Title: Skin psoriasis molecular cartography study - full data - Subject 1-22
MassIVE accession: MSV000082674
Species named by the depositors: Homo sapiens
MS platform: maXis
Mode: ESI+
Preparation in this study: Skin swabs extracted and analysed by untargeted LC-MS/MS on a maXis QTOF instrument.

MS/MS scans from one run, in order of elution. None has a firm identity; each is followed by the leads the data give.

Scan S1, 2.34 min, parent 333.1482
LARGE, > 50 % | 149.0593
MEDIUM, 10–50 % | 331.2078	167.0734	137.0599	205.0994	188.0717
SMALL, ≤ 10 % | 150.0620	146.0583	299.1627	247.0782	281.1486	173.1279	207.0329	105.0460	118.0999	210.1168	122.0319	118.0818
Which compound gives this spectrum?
Tentative formulas, best first: C14H25N2O5S+ (score 0.35, explains 77%). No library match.

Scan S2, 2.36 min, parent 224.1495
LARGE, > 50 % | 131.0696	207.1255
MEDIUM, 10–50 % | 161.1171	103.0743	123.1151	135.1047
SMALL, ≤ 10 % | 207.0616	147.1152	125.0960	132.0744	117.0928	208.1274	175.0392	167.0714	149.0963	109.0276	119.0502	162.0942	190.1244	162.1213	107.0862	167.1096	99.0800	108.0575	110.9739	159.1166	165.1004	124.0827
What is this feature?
Tentative composition C9H22NO5+. Another ion of the same compound would help confirm this. Estimated probability 0.78.
Peak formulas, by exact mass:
  m/z 161.1171 C8H17O3+
  m/z 131.0696 C6H11O3+
  m/z 125.0960 C8H13O+
  m/z 119.0502 C8H7O+
  m/z 109.0276 C6H5O2+
  m/z 107.0862 C8H11+
  m/z 103.0743 C5H11O2+
  m/z 99.0800 C6H11O+

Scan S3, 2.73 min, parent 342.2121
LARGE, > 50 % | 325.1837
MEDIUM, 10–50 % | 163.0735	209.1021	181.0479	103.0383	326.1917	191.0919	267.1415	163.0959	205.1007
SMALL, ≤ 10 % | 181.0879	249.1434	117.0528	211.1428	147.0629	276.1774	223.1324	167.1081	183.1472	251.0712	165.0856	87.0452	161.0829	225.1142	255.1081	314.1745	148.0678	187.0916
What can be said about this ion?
Neutral losses: NH3 to 325.1837. Small ions: 103.0383 C4H7O3+. Formula: undetermined. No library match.

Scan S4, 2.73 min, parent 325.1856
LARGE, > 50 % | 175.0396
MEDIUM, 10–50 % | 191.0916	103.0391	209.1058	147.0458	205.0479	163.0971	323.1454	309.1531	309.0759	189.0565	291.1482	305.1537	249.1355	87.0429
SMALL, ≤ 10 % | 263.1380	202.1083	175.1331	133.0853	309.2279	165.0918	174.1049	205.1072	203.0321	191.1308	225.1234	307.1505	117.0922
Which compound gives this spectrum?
Small ions: 103.0391 C4H7O3+, 87.0429 C4H7O2+. Formula: undetermined. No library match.

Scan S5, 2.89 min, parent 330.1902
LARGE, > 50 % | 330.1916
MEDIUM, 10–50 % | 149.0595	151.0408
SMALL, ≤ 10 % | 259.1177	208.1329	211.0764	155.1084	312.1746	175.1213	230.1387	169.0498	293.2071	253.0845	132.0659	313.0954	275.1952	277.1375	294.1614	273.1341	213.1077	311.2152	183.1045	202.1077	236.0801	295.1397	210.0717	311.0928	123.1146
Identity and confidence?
Ion formula C16H28NO6+; adduct and structure open. A better scan would help confirm this. Estimated probability 0.95.
Peak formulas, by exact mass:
  m/z 330.1916 C16H28NO6+ precursor
  m/z 273.1341 C13H21O6+
  m/z 259.1177 C12H19O6+
  m/z 230.1387 C11H20NO4+
  m/z 208.1329 C12H18NO2+
  m/z 202.1077 C9H16NO4+
  m/z 183.1045 C13H13N+•
  m/z 169.0498 C8H9O4+
  m/z 149.0595 C9H9O2+
  m/z 132.0659 C5H10NO3+

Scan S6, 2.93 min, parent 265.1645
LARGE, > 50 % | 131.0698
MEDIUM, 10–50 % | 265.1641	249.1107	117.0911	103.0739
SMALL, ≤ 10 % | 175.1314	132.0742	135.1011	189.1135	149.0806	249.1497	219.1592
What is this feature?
Tentative composition C12H25O6+. Estimated probability 0.61.
Peak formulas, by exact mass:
  m/z 265.1641 C12H25O6+ precursor
  m/z 219.1592 C11H23O4+
  m/z 175.1314 C9H19O3+
  m/z 149.0806 C6H13O4+
  m/z 135.1011 C6H15O3+
  m/z 131.0698 C6H11O3+
  m/z 117.0911 C6H13O2+
Chance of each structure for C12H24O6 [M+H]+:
  9% CC(O)COC(C)COC(C)COC(C)C(=O)O (in silico)
  7% 2-[2-(2-hydroxypropoxy)propoxy]propyl 2-hydroxypropanoate, CC(O)COC(C)COC(C)COC(=O)C(C)O
  3% 18-Crown-6, C1COCCOCCOCCOCCOCCO1
  81% none of these

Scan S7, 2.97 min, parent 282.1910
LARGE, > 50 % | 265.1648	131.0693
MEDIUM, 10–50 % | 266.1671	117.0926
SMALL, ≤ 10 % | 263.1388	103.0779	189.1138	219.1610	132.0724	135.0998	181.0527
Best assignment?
Neutral losses: NH3 to 265.1648. Tentative formulas, best first: C12H28NO6+ (score 0.60, explains 37%). If right, neutral C12H24O6, [M+NH4]+. Assuming C12H28NO6+: main product ions: 265.1648 C12H25O6+, 131.0693 C6H11O3+. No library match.

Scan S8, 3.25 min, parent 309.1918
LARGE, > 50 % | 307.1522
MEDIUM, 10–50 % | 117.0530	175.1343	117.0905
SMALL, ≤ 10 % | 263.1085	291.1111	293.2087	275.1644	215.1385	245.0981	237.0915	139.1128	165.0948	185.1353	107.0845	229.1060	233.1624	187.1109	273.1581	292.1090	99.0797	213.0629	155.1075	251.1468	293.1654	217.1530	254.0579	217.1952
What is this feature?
Tentative composition C14H29O7+. A better scan would help confirm this.

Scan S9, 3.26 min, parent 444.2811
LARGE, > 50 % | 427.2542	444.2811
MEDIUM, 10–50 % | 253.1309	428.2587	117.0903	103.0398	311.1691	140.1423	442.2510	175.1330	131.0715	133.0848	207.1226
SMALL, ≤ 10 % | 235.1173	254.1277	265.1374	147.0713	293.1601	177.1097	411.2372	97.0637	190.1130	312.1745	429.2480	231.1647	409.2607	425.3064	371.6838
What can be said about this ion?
Neutral losses: NH3 to 427.2542. Small ions: 140.1423 C9H18N+. Formula: undetermined. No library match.

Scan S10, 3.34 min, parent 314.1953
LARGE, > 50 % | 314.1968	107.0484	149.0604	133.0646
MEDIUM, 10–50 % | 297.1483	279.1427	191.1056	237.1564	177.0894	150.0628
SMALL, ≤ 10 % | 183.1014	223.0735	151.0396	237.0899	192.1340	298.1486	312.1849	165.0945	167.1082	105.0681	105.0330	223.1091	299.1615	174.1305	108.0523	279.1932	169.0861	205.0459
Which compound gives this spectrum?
Tentative formulas, best first: C16H28NO5+ (score 0.62, explains 52%). Assuming C16H28NO5+: assigned ions: 183.1014 C10H15O3+, 169.0861 C9H13O3+, 151.0396 C8H7O3+, 149.0604 C9H9O2+, 133.0646 C9H9O+, 107.0484 C7H7O+, 105.0330 C7H5O+. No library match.

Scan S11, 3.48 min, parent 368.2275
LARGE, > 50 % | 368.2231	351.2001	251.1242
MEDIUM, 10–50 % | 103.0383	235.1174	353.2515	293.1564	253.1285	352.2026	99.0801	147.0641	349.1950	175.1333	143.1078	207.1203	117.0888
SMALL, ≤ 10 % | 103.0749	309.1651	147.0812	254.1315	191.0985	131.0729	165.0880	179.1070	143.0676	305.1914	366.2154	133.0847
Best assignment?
Neutral losses: NH3 to 351.2001. Small ions: 103.0383 C4H7O3+. Formula: undetermined. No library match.

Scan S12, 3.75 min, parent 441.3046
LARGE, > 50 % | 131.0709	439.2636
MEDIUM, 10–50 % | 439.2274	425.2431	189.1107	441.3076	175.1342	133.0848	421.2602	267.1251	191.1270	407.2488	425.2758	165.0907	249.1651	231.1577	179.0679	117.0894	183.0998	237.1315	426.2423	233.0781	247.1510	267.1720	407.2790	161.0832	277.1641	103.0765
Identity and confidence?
Small ions: 131.0709 C6H11O3+, 103.0765 C5H11O2+. Formula: undetermined. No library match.

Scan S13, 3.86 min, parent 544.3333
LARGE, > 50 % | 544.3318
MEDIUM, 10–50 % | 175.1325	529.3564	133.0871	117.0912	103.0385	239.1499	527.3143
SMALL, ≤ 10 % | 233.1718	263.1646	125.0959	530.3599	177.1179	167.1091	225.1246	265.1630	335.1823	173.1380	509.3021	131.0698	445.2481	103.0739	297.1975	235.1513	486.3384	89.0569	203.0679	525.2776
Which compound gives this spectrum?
Ion formula C24H50NO12+; adduct and structure open. A better scan would help confirm this.

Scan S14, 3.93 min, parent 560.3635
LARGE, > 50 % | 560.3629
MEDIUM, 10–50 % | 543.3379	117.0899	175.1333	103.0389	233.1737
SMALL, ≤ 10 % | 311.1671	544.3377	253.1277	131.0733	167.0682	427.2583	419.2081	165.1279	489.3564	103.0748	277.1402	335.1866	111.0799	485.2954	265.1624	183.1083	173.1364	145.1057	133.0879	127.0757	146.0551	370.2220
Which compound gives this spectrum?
Ion formula C25H54NO12+; adduct and structure open. A better scan would help confirm this. Estimated probability 0.95.
Peak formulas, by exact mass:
  m/z 560.3629 C25H54NO12+ precursor
  m/z 543.3379 C25H51O12+
  m/z 485.2954 C22H45O11+
  m/z 427.2583 C22H37NO7+•
  m/z 265.1624 C12H25O6+
  m/z 253.1277 C10H21O7+
  m/z 233.1737 C12H25O4+
  m/z 175.1333 C9H19O3+
  m/z 165.1279 C11H17O+
  m/z 127.0757 C7H11O2+
  m/z 117.0899 C6H13O2+
  m/z 111.0799 C7H11O+
  m/z 103.0748 C5H11O2+
  m/z 103.0389 C4H7O3+

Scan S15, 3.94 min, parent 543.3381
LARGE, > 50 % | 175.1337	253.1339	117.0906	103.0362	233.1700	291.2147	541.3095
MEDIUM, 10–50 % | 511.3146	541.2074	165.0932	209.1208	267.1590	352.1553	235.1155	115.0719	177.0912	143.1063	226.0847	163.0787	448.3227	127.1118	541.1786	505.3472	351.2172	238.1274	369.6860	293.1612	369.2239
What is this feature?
Tentative composition C25H51O12+. Another ion of the same compound would help confirm this. Much of the strong signal is not assigned to this ion.

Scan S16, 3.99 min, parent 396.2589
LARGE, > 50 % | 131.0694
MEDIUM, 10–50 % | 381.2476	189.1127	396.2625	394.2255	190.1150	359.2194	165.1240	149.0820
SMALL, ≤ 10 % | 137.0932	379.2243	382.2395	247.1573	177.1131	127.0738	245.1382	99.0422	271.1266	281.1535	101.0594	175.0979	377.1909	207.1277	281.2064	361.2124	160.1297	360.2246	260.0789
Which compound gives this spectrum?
Ion C18H38NO8+, likely [M+NH4]+ of C18H34O8; structure open. A better scan would help confirm this. Estimated probability 0.88.
Peak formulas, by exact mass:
  m/z 396.2625 C18H38NO8+ precursor
  m/z 189.1127 C9H17O4+
  m/z 177.1131 C8H17O4+
  m/z 131.0694 C6H11O3+
  m/z 101.0594 C5H9O2+

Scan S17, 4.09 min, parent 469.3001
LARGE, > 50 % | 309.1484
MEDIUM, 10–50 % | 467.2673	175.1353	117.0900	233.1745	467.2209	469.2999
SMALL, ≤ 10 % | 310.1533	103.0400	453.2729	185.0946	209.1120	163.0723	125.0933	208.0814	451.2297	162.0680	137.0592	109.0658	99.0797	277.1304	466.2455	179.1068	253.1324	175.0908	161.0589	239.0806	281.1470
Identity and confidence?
Tentative composition C22H45O10+. A better scan would help confirm this. Much of the strong signal is not assigned to this ion.

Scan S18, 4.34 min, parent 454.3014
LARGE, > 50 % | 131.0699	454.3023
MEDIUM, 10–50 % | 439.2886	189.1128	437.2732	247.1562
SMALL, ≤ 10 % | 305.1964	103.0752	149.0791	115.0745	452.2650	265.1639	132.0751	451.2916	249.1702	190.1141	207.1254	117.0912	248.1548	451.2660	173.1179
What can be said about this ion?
Ion C21H44NO9+, likely [M+NH4]+ of C21H40O9; structure open. Estimated probability 0.85.
Peak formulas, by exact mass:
  m/z 454.3023 C21H44NO9+ precursor
  m/z 437.2732 C21H41O9+
  m/z 305.1964 C15H29O6+
  m/z 265.1639 C12H25O6+
  m/z 249.1702 C12H25O5+
  m/z 247.1562 C15H21NO2+•
  m/z 189.1128 C9H17O4+
  m/z 131.0699 C6H11O3+
  m/z 115.0745 C6H11O2+
  m/z 103.0752 C5H11O2+

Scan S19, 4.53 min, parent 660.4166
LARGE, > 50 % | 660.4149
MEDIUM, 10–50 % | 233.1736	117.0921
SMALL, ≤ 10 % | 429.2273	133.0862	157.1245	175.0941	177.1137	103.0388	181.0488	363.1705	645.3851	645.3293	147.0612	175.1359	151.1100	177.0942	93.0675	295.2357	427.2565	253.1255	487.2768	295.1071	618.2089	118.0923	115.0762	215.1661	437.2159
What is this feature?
Small ions: 117.0921 C6H13O2+, 115.0762 C6H11O2+, 103.0388 C4H7O3+. Formula: undetermined. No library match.
